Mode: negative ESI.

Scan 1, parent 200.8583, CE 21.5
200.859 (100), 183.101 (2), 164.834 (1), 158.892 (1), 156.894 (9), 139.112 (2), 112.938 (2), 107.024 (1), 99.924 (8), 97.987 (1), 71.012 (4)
Likely inorganic or metal-containing ion. The spectrum may be mixed. Observed at 14 s.

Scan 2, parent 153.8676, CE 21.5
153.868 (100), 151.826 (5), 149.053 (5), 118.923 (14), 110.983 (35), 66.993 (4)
Likely inorganic or metal-containing ion. A better scan would help confirm this. Observed at 14 s.

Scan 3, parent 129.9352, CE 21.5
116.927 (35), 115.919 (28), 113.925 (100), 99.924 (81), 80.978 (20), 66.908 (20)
Likely inorganic or metal-containing ion. Observed at 15 s.

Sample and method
Species: Solanum lycopersicum
MS platform: Thermo Q Exactive Plus Orbitrap
Preparation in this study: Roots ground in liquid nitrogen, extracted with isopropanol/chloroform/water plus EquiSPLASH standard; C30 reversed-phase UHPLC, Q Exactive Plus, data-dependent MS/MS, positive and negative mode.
Strain: Moneymaker
Method: C30 reversed phase, negative mode
Treatment: control (no waterlogging)
Material: roots
Extract: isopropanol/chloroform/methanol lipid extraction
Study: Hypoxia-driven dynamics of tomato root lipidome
